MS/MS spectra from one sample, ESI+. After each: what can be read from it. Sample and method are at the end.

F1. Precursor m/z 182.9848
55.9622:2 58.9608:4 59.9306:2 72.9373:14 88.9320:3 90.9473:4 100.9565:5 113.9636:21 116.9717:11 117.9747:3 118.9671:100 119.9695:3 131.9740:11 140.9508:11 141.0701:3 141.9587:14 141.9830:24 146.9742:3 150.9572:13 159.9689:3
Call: Reads as inorganic or metal-containing ion. Retention time: 285 s.

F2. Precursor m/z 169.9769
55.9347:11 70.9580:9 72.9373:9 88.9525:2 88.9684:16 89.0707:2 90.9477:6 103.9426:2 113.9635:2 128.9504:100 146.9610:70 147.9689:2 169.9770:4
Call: Reads as inorganic or metal-containing ion. Retention time: 302 s.

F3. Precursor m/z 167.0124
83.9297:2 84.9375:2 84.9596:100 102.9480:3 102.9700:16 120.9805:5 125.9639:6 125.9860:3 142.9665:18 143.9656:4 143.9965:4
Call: Reads as inorganic or metal-containing ion. Retention time: 284 s.

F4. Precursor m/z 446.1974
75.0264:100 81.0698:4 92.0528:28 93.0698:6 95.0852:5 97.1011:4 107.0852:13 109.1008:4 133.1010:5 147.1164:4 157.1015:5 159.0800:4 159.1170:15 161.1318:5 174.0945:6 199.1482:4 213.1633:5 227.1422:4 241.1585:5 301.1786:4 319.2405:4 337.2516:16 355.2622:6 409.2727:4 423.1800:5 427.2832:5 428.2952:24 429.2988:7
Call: By mass alone: 161.1318 C12H17+, 159.1170 C12H15+, 107.0852 C8H11+, 93.0698 C7H9+. Retention time: 305 s.

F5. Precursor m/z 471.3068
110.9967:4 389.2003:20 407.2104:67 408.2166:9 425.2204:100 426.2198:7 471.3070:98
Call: Tentative composition C27H44NaO5+. This scan alone may not settle the call. Much of the strong signal is not assigned to this ion. Retention time: 304 s.

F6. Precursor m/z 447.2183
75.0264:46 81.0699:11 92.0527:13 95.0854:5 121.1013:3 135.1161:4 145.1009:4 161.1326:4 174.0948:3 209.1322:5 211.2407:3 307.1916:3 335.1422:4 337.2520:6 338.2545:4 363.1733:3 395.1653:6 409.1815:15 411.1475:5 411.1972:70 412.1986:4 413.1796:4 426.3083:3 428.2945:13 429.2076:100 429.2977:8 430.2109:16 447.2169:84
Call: Precursor loses H2O to 429.2076, 2 H2O to 411.1972. By mass alone: 95.0854 C7H11+, 81.0699 C6H9+. Candidate ion formulas, none certain: C25H35O5S+, score 0.23. Retention time: 308 s.

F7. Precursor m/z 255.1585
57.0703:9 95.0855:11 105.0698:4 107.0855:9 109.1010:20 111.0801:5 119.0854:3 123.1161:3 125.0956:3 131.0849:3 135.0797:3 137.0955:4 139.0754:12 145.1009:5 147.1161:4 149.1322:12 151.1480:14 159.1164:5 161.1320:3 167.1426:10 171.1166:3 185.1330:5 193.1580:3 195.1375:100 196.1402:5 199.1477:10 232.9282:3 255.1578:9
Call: Ion C14H23O4+, likely [M+H]+ of C14H22O4; structure open. Retention time: 286 s.
Assigned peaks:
- 255.1578 = C14H23O4+ (precursor)
- 195.1375 = C12H19O2+ (C2H4O2 lost)
- 167.1426 = C11H19O+ (C3H4O3 lost)
- 159.1164 = C12H15+ (C2H8O4 lost)
- 151.1480 = C11H19+
- 149.1322 = C11H17+
- 145.1009 = C11H13+
- 139.0754 = C8H11O2+
- 111.0801 = C7H11O+
- 109.1010 = C8H13+
- 107.0855 = C8H11+
- 95.0855 = C7H11+
- 57.0703 = C4H9+

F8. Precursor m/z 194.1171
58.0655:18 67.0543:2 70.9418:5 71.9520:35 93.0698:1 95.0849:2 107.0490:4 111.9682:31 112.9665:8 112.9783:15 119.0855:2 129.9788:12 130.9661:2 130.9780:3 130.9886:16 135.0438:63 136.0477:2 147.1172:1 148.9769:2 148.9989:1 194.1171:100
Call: Ion C11H16NO2+, likely [M]+ of C11H16NO2; structure open. Retention time: 284 s.

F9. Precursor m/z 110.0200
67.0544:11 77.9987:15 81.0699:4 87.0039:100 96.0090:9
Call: Probably not a sample metabolite as such: magnesium adduct ion, MgC2H4N3O+. This scan alone may not settle the call. Retention time: 285 s.

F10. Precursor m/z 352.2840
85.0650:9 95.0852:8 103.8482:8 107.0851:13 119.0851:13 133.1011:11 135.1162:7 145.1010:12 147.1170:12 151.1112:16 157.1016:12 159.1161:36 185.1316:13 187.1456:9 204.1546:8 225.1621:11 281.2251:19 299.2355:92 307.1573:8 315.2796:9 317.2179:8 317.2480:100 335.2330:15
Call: Ion C21H38NO3+, likely [M+NH4]+ of C21H34O3; structure open. Class: Steroids and steroid derivatives. Retention time: 290 s.
Ranked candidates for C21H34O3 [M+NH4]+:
- 5alpha-pregnan-3alpha,11beta-diol-20-one, CC(=O)C1CCC2C3CCC4CC(O)CCC4(C)C3C(O)CC12C (0.14)
- CC(=O)C1CCC2C3CC(O)C4CC(O)CCC4(C)C3CCC12C (0.10)
- 3alpha,12alpha-Dihydroxy-5beta-pregnan-20-one, CC(=O)C1CCC2C3CCC4CC(O)CCC4(C)C3CC(O)C12C (0.04)
- CC(=O)C1(O)CCC2C3CCC4CC(O)CCC4(C)C3CCC21C (0.04)
- other (0.68)
Assigned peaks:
- 317.2480 = C21H33O2+ (H2O + NH3 lost)
- 299.2355 = C21H31O+ (2 H2O + NH3 lost)
- 281.2251 = C21H29+ (H9NO3 lost)
- 185.1316 = C14H17+
- 159.1161 = C12H15+
- 157.1016 = C12H13+
- 151.1112 = C10H15O+
- 147.1170 = C11H15+
- 145.1010 = C11H13+
- 135.1162 = C10H15+
- 133.1011 = C10H13+
- 119.0851 = C9H11+
- 107.0851 = C8H11+
- 95.0852 = C7H11+
- 85.0650 = C5H9O+

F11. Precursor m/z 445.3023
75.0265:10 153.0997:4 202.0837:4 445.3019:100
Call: Tentative composition C24H42N2NaO4+. This scan alone may not settle the call. Retention time: 292 s.

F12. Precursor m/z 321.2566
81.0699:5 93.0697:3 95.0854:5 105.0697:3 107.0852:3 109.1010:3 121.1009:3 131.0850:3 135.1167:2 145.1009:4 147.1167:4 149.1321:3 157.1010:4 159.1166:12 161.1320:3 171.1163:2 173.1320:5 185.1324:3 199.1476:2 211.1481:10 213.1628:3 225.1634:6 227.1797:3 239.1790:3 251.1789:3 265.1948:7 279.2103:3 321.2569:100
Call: Tentative composition C24H33+. This scan alone may not settle the call. Retention time: 305 s.
Assigned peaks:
- 321.2569 = C24H33+ (precursor)
- 279.2103 = C21H27+ (C3H6 lost)
- 265.1948 = C20H25+ (C4H8 lost)
- 251.1789 = C19H23+ (C5H10 lost)
- 239.1790 = C18H23+ (C6H10 lost)
- 227.1797 = C17H23+ (C7H10 lost)
- 225.1634 = C17H21+ (C7H12 lost)
- 213.1628 = C16H21+
- 211.1481 = C16H19+
- 199.1476 = C15H19+
- 185.1324 = C14H17+
- 173.1320 = C13H17+
- 171.1163 = C13H15+
- 161.1320 = C12H17+
- 159.1166 = C12H15+
- 157.1010 = C12H13+
- 149.1321 = C11H17+
- 147.1167 = C11H15+
- 145.1009 = C11H13+
- 135.1167 = C10H15+
- 131.0850 = C10H11+
- 121.1009 = C9H13+
- 109.1010 = C8H13+
- 107.0852 = C8H11+
- 105.0697 = C8H9+
- 95.0854 = C7H11+
- 93.0697 = C7H9+
- 81.0699 = C6H9+

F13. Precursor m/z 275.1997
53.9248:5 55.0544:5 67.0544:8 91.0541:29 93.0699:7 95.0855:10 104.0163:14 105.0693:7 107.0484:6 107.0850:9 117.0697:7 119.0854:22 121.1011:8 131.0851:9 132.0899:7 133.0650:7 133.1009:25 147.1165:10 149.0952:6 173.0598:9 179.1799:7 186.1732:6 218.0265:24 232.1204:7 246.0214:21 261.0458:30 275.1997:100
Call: Ion formula C18H27O2+; adduct and structure open. Retention time: 286 s.
Assigned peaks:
- 275.1997 = C18H27O2+ (precursor)
- 179.1799 = C13H23+ (C5H4O2 lost)
- 149.0952 = C10H13O+
- 147.1165 = C11H15+
- 133.1009 = C10H13+
- 133.0650 = C9H9O+
- 131.0851 = C10H11+
- 121.1011 = C9H13+
- 119.0854 = C9H11+
- 117.0697 = C9H9+
- 107.0850 = C8H11+
- 107.0484 = C7H7O+
- 105.0693 = C8H9+
- 95.0855 = C7H11+
- 93.0699 = C7H9+
- 91.0541 = C7H7+
- 67.0544 = C5H7+
- 55.0544 = C4H7+

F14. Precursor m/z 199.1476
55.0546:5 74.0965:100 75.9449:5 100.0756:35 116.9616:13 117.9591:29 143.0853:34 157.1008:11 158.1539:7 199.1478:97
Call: Tentative composition C15H19+. Much of the strong signal is not assigned to this ion. Retention time: 289 s.

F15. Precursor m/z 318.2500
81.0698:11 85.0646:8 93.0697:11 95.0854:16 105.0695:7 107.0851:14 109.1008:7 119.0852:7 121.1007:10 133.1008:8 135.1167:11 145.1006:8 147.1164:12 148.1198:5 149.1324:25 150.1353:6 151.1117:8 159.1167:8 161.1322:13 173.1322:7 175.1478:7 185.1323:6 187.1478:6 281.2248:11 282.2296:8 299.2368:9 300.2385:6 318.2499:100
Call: Ion C21H33O2+, likely [M+H]+ of C21H32O2; structure open. What was isolated is the M+1 isotope of that ion. Retention time: 304 s.

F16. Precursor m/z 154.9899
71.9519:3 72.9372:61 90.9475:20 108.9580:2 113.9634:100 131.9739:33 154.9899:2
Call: Reads as inorganic or metal-containing ion. Retention time: 294 s.

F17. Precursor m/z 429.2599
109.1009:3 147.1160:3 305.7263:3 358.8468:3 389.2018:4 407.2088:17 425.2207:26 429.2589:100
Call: Tentative composition C24H38NaO5+. This scan alone may not settle the call. Retention time: 288 s.

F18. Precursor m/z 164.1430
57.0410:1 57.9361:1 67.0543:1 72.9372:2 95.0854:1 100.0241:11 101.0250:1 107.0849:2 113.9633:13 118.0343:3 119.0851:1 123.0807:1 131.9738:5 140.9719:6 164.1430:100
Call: Ion formula C11H18N+; adduct and structure open. This scan alone may not settle the call. Retention time: 280 s.

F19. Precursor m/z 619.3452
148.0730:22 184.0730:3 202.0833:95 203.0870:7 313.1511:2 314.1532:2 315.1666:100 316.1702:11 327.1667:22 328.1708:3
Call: Likely Stercobilinogen, CCC1C(=O)NC(Cc2[nH]c(Cc3[nH]c(CC4NC(=O)C(C)C4CC)c(C)c3CCC(=O)O)c(CCC(=O)O)c2C)C1C (C33H48N4O6, [M+Na]+). Retention time: 310 s.
Ranked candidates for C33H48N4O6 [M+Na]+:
- Stercobilinogen, CCC1C(=O)NC(Cc2[nH]c(Cc3[nH]c(CC4NC(=O)C(C)C4CC)c(C)c3CCC(=O)O)c(CCC(=O)O)c2C)C1C (0.77)
- other (0.23)
Assigned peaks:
- 202.0833 = C10H13NNaO2+
- 148.0730 = C7H11NNaO+

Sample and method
Species: Rattus
Instrument: Q Exactive
Preparation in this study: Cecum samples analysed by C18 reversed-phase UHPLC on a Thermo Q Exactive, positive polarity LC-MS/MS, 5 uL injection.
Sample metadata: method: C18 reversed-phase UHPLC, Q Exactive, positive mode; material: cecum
Dataset: SEED - Rat Cecum
Keywords: SEED, CMI, rat, cecum
